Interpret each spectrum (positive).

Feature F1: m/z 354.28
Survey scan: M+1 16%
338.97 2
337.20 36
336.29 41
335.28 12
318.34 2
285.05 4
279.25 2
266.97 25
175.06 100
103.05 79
Best ion formula, uncertain: C17H40NO6+. This spectrum alone may not be enough to confirm it. Retention 12.6 min. Collision energy 35.

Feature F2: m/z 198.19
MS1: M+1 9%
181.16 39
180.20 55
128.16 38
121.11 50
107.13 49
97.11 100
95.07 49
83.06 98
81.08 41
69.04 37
Best ion formula, uncertain: C12H24NO+. This spectrum alone may not be enough to confirm it. Retention 12.6 min. Collision energy 35.

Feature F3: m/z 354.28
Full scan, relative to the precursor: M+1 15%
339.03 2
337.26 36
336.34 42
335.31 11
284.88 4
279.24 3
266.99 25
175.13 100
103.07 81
Best ion formula, uncertain: C17H40NO6+. This spectrum alone may not be enough to confirm it. Retention 12.6 min. Collision energy 35.

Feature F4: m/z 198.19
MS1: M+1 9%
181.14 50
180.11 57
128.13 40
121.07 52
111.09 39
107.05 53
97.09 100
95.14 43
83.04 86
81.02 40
Best ion formula, uncertain: C12H24NO+. This spectrum alone may not be enough to confirm it. Retention 12.6 min. Collision energy 35.

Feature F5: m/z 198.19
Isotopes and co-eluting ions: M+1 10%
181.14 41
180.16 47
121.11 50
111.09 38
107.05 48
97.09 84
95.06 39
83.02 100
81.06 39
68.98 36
Best ion formula, uncertain: C12H24NO+. This spectrum alone may not be enough to confirm it. Retention 12.7 min. Collision energy 35.

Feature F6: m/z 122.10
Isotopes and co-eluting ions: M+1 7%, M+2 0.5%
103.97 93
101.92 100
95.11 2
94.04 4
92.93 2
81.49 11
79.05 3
Best ion formula, uncertain: C8H12N+. This spectrum alone may not be enough to confirm it. Retention 12.7 min. Collision energy 35.

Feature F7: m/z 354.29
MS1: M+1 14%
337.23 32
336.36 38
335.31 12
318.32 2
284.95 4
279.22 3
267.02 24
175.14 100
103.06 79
Best ion formula, uncertain: C17H40NO6+. This spectrum alone may not be enough to confirm it. Retention 12.7 min. Collision energy 35.

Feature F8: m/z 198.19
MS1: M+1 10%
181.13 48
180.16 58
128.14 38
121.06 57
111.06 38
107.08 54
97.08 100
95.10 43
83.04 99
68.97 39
Best ion formula, uncertain: C12H24NO+. This spectrum alone may not be enough to confirm it. Retention 12.7 min. Collision energy 35.

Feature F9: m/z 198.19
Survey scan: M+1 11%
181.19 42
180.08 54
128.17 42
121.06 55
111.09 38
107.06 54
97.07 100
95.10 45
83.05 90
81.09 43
Best ion formula, uncertain: C12H24NO+. This spectrum alone may not be enough to confirm it. Retention 12.7 min. Collision energy 35.

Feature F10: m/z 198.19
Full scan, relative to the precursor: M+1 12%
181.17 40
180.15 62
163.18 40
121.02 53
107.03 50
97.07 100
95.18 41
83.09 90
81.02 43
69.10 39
Best ion formula, uncertain: C12H24NO+. This spectrum alone may not be enough to confirm it. Retention 12.7 min. Collision energy 35.

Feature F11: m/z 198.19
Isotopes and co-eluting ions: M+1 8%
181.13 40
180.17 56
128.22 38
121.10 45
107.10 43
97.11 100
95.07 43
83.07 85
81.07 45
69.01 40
Best ion formula, uncertain: C12H24NO+. This spectrum alone may not be enough to confirm it. Retention 12.8 min. Collision energy 35.

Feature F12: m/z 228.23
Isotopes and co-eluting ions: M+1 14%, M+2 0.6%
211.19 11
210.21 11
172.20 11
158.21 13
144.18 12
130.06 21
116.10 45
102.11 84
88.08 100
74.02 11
Best ion formula, uncertain: C14H30NO+. This spectrum alone may not be enough to confirm it. Retention 12.8 min. Collision energy 35.

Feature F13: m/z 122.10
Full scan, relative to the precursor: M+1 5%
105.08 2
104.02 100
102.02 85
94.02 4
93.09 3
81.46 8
Best ion formula, uncertain: C8H12N+. This spectrum alone may not be enough to confirm it. Retention 12.8 min. Collision energy 35.

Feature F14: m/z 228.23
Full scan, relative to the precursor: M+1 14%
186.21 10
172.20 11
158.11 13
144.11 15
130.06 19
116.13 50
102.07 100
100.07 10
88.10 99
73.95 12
Best ion formula, uncertain: C14H30NO+. This spectrum alone may not be enough to confirm it. Retention 12.8 min. Collision energy 35.

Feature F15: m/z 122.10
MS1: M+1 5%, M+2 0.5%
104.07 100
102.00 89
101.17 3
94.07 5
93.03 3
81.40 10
Best ion formula, uncertain: C8H12N+. This spectrum alone may not be enough to confirm it. Retention 12.8 min. Collision energy 35.

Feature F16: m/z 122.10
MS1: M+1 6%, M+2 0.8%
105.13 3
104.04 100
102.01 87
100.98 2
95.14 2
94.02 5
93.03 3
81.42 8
Best ion formula, uncertain: C8H12N+. This spectrum alone may not be enough to confirm it. Retention 12.8 min. Collision energy 35.

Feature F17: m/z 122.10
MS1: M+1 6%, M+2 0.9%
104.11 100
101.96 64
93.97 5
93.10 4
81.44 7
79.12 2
Best ion formula, uncertain: C8H12N+. This spectrum alone may not be enough to confirm it. Retention 12.9 min. Collision energy 35.

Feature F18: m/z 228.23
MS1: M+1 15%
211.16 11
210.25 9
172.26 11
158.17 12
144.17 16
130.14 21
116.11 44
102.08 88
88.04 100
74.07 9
Best ion formula, uncertain: C14H30NO+. This spectrum alone may not be enough to confirm it. Retention 12.9 min. Collision energy 35.

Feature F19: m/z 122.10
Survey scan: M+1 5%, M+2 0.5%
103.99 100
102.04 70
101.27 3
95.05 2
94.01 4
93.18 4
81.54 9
Best ion formula, uncertain: C8H12N+. This spectrum alone may not be enough to confirm it. Retention 12.9 min. Collision energy 35.

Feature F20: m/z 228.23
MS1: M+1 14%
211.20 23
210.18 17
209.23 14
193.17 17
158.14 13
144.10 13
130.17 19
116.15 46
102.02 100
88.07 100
Best ion formula, uncertain: C14H30NO+. This spectrum alone may not be enough to confirm it. Retention 12.9 min. Collision energy 35.

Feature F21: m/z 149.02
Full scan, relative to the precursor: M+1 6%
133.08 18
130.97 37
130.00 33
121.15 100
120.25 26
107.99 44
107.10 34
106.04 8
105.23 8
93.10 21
Best ion formula, uncertain: C8H5O3+. This spectrum alone may not be enough to confirm it. Retention 13.0 min. Collision energy 35.

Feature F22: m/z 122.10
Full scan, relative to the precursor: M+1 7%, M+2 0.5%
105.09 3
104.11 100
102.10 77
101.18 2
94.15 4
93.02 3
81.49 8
Best ion formula, uncertain: C8H12N+. This spectrum alone may not be enough to confirm it. Retention 13.0 min. Collision energy 35.

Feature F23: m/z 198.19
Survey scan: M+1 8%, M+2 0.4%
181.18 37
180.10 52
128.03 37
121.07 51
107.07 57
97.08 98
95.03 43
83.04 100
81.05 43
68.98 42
Best ion formula, uncertain: C12H24NO+. This spectrum alone may not be enough to confirm it. Retention 13.0 min. Collision energy 35.

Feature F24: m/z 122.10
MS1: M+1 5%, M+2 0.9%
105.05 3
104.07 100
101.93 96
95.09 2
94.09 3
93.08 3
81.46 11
Best ion formula, uncertain: C8H12N+. This spectrum alone may not be enough to confirm it. Retention 13.1 min. Collision energy 35.

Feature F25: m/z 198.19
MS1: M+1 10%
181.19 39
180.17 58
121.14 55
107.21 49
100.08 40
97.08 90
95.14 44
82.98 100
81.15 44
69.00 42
Best ion formula, uncertain: C12H24NO+. This spectrum alone may not be enough to confirm it. Retention 13.1 min. Collision energy 35.

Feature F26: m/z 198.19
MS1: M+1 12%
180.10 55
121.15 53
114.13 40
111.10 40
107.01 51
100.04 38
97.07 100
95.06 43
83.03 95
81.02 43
Best ion formula, uncertain: C12H24NO+. This spectrum alone may not be enough to confirm it. Retention 13.1 min. Collision energy 35.

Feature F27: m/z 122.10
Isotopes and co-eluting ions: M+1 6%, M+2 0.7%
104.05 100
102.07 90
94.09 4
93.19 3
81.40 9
Best ion formula, uncertain: C8H12N+. This spectrum alone may not be enough to confirm it. Retention 13.1 min. Collision energy 35.

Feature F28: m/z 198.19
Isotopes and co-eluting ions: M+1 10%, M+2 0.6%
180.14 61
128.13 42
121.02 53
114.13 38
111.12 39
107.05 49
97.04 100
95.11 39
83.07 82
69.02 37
Best ion formula, uncertain: C12H24NO+. This spectrum alone may not be enough to confirm it. Retention 13.1 min. Collision energy 35.

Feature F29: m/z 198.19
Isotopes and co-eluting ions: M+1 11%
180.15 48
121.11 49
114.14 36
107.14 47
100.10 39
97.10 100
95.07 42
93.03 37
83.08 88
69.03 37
Best ion formula, uncertain: C12H24NO+. This spectrum alone may not be enough to confirm it. Retention 13.1 min. Collision energy 35.

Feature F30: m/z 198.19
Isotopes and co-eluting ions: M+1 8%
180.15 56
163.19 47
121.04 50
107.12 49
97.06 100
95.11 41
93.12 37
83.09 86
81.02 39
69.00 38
Best ion formula, uncertain: C12H24NO+. This spectrum alone may not be enough to confirm it. Retention 13.1 min. Collision energy 35.

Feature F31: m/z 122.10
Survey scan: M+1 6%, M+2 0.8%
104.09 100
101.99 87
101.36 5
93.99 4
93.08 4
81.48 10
Best ion formula, uncertain: C8H12N+. This spectrum alone may not be enough to confirm it. Retention 13.2 min. Collision energy 35.

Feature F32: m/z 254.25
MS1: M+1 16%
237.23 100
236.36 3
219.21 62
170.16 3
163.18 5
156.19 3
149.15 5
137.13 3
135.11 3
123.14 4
Best ion formula, uncertain: C16H32NO+. This spectrum alone may not be enough to confirm it. Retention 13.2 min. Collision energy 35.

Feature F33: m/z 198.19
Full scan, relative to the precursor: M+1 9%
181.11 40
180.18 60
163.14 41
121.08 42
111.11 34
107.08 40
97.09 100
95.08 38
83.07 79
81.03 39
Best ion formula, uncertain: C12H24NO+. This spectrum alone may not be enough to confirm it. Retention 13.2 min. Collision energy 35.

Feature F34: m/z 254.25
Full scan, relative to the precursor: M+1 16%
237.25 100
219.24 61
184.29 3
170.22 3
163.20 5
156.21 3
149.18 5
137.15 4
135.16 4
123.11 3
Best ion formula, uncertain: C16H32NO+. This spectrum alone may not be enough to confirm it. Retention 13.2 min. Collision energy 35.

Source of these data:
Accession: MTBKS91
